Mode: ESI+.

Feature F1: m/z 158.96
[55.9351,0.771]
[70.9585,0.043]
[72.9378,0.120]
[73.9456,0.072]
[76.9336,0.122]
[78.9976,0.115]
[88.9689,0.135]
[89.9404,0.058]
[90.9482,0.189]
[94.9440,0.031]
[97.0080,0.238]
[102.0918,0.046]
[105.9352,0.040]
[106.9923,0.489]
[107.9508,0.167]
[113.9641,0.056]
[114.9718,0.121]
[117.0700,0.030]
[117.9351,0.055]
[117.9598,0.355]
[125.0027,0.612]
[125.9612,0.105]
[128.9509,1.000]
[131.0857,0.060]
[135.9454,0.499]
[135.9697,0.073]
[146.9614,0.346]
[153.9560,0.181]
Likely inorganic or metal-containing ion. Confidence 0.80. Elutes at 248 s.

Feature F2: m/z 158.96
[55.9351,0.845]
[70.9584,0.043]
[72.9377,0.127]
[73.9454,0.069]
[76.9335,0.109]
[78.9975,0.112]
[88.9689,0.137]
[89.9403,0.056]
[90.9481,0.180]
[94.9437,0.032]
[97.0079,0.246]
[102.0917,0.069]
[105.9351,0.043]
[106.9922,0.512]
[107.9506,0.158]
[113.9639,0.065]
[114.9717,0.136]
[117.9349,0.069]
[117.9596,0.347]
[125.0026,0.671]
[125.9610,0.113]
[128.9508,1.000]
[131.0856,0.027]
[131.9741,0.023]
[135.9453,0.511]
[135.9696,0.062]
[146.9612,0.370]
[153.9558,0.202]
Likely inorganic or metal-containing ion. Confidence 0.80. Elutes at 245 s.

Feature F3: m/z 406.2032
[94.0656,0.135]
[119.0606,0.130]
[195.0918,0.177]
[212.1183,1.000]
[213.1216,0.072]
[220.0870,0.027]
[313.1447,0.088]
Fragments with one fitting formula: 119.0606 C7H7N2+, 94.0656 C6H8N+. Elutes at 248 s.

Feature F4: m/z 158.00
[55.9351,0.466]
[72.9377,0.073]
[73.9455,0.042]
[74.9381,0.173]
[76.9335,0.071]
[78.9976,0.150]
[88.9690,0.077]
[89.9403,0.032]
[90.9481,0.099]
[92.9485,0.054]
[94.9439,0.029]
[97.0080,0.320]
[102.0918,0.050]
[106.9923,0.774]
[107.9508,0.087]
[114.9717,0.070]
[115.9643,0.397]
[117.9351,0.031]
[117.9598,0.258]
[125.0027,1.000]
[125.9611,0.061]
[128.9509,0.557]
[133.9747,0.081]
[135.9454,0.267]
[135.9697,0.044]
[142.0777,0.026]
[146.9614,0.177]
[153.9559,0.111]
Likely inorganic or metal-containing ion. Confidence 0.80. Elutes at 253 s.

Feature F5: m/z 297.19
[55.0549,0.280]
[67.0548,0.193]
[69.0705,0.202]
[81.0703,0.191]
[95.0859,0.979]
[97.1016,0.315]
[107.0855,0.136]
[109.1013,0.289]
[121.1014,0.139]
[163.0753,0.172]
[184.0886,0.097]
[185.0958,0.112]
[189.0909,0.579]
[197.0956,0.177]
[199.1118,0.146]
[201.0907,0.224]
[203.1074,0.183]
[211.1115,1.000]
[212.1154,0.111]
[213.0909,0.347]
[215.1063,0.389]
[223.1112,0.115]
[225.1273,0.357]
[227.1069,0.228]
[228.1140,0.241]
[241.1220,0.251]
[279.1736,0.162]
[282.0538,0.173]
Fragments with one fitting formula: 109.1013 C8H13+, 107.0855 C8H11+, 97.1016 C7H13+, 95.0859 C7H11+, 81.0703 C6H9+, 69.0705 C5H9+, 67.0548 C5H7+, 55.0549 C4H7+. Elutes at 250 s.

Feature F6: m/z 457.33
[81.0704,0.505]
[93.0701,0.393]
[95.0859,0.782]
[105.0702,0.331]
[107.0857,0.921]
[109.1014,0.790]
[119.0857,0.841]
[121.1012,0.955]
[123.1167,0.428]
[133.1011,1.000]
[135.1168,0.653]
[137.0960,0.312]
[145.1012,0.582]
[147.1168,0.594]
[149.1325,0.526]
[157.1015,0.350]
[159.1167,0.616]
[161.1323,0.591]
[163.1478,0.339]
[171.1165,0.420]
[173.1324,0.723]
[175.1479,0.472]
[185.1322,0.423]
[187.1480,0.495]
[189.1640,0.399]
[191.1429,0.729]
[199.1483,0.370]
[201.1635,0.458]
Fragments with one fitting formula: 171.1165 C13H15+, 157.1015 C12H13+, 119.0857 C9H11+, 109.1014 C8H13+, 107.0857 C8H11+, 105.0702 C8H9+, 95.0859 C7H11+, 93.0701 C7H9+, 81.0704 C6H9+. Elutes at 246 s.

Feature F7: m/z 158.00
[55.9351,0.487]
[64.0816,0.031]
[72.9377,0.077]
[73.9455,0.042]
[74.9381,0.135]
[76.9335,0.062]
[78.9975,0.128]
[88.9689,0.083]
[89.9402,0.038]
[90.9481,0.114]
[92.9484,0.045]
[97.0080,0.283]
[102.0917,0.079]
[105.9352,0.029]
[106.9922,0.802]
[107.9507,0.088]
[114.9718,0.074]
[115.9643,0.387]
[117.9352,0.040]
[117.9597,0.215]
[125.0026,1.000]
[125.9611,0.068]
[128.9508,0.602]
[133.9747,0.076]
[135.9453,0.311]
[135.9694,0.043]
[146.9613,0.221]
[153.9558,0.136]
Likely inorganic or metal-containing ion. Confidence 0.80. Elutes at 244 s.

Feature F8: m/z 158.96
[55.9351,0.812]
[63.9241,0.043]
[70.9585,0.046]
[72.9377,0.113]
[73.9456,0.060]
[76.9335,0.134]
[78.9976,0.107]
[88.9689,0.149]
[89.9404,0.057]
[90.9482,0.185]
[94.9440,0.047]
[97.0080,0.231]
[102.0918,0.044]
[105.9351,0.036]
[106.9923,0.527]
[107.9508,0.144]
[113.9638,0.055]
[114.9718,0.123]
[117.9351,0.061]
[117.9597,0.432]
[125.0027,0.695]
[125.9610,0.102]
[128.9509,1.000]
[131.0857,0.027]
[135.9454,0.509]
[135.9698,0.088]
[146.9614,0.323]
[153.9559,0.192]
Likely inorganic or metal-containing ion. Confidence 0.80. Elutes at 252 s.

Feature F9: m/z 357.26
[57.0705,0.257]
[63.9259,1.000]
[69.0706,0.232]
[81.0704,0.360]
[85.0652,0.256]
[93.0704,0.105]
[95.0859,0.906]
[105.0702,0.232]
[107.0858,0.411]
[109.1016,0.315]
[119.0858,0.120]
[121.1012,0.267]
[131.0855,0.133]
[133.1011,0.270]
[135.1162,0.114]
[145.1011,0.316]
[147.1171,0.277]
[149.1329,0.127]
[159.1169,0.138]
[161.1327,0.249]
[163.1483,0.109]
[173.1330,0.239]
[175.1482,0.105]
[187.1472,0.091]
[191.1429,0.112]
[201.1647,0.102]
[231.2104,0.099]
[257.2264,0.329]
Fragments with one fitting formula: 131.0855 C10H11+, 119.0858 C9H11+, 109.1016 C8H13+, 107.0858 C8H11+, 105.0702 C8H9+, 95.0859 C7H11+, 93.0704 C7H9+, 81.0704 C6H9+, 69.0706 C5H9+, 57.0705 C4H9+. Elutes at 251 s.

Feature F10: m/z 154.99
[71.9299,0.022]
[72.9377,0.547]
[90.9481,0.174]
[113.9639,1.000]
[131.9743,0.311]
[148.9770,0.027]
Likely inorganic or metal-containing ion. Confidence 0.80. Elutes at 249 s.

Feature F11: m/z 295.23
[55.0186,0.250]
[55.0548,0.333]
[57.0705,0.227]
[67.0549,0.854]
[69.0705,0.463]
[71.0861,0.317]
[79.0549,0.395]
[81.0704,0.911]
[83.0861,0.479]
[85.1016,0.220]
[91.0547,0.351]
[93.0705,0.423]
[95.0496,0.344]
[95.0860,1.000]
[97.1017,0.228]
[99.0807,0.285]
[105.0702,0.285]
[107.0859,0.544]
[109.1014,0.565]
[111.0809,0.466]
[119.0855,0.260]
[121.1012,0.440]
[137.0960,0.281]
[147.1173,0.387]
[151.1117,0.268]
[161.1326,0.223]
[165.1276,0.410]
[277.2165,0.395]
Fragments with one fitting formula: 95.0860 C7H11+, 95.0496 C6H7O+, 93.0705 C7H9+, 91.0547 C7H7+, 85.1016 C6H13+, 83.0861 C6H11+, 81.0704 C6H9+, 79.0549 C6H7+, 71.0861 C5H11+, 69.0705 C5H9+, 67.0549 C5H7+, 57.0705 C4H9+, 55.0548 C4H7+, 55.0186 C3H3O+. Commonly read as 91.0547 (benzyl or tropylium), though other structures fit. Elutes at 252 s.

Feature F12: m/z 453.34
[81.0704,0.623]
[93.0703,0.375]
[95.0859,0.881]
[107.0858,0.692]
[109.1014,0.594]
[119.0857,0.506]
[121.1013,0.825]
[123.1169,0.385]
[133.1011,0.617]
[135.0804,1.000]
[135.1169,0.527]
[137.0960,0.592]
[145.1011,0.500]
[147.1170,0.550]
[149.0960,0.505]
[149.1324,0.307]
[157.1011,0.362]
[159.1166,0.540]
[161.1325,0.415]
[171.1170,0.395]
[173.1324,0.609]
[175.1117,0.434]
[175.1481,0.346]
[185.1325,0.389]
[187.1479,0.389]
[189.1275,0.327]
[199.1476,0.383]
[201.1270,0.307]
Fragments with one fitting formula: 171.1170 C13H15+, 157.1011 C12H13+, 119.0857 C9H11+, 109.1014 C8H13+, 107.0858 C8H11+, 95.0859 C7H11+, 93.0703 C7H9+, 81.0704 C6H9+. Elutes at 250 s.

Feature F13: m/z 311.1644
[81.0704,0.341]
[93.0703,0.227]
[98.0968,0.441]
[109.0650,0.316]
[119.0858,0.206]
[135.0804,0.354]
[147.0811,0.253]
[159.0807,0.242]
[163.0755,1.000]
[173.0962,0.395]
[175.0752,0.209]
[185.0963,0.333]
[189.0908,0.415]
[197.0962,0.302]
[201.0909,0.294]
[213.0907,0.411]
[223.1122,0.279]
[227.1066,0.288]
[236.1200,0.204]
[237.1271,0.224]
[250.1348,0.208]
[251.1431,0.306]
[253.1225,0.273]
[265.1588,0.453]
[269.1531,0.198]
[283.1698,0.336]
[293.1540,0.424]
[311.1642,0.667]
Fragments with one fitting formula: 119.0858 C9H11+, 98.0968 C6H12N+, 93.0703 C7H9+, 81.0704 C6H9+. Elutes at 249 s.

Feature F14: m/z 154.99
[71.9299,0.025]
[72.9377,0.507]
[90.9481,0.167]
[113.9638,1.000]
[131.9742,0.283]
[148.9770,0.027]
Likely inorganic or metal-containing ion. Confidence 0.80. Elutes at 245 s.

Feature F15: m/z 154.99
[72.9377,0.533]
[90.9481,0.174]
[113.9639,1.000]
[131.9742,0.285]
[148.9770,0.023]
Likely inorganic or metal-containing ion. Confidence 0.80. Elutes at 252 s.

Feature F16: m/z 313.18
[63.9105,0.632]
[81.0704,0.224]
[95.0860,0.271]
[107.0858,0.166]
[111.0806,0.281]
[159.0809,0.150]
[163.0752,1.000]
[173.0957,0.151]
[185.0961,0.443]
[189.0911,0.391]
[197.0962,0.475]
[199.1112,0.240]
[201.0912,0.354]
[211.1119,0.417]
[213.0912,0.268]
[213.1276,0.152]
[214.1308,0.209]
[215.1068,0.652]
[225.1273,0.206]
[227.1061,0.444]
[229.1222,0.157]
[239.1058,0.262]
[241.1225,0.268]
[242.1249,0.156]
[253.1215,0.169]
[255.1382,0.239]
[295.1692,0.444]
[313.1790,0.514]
Fragments with one fitting formula: 107.0858 C8H11+, 95.0860 C7H11+, 81.0704 C6H9+. Elutes at 245 s.

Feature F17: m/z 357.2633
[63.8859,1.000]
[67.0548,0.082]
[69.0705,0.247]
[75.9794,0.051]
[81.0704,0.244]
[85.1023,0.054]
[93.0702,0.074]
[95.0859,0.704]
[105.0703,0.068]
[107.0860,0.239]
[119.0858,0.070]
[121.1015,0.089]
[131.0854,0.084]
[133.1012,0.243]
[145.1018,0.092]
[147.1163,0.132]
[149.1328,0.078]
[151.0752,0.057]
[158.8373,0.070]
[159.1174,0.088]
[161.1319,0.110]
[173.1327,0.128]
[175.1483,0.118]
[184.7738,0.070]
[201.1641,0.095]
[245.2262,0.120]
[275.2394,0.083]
Fragments with one fitting formula: 131.0854 C10H11+, 119.0858 C9H11+, 107.0860 C8H11+, 105.0703 C8H9+, 95.0859 C7H11+, 93.0702 C7H9+, 85.1023 C6H13+, 81.0704 C6H9+, 69.0705 C5H9+, 67.0548 C5H7+. Elutes at 244 s.

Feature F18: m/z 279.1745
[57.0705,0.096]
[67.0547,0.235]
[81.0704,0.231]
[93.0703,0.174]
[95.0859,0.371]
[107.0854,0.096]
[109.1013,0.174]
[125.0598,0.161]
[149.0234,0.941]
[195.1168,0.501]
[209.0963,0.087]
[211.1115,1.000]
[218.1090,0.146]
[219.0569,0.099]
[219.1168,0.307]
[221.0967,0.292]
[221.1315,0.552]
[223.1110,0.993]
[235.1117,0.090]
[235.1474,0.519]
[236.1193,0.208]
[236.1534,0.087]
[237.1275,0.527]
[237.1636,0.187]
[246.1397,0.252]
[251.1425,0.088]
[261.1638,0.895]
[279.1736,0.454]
Fragments with one fitting formula: 109.1013 C8H13+, 107.0854 C8H11+, 95.0859 C7H11+, 93.0703 C7H9+, 81.0704 C6H9+, 67.0547 C5H7+, 57.0705 C4H9+. Elutes at 253 s.

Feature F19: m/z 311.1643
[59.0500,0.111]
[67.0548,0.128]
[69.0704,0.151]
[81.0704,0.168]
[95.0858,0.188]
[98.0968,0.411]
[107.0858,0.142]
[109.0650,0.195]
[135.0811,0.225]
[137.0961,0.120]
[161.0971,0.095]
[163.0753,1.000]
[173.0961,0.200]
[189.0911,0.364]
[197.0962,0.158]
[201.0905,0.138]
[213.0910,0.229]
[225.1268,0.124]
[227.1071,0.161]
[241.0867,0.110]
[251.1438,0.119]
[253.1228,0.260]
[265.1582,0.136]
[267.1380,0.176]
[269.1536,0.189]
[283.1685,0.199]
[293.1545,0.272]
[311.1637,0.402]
Fragments with one fitting formula: 135.0811 C9H11O+, 107.0858 C8H11+, 98.0968 C6H12N+, 95.0858 C7H11+, 81.0704 C6H9+, 69.0704 C5H9+, 67.0548 C5H7+, 59.0500 C3H7O+. Elutes at 253 s.

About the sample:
Organism: Euphorbiaceae
Instrument: Q-Exactive Plus
Preparation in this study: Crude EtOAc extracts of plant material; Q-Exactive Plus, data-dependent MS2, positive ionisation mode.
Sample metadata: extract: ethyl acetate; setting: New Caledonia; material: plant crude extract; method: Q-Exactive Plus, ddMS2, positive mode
Study: New Caledonian Euphorbiaceae part1
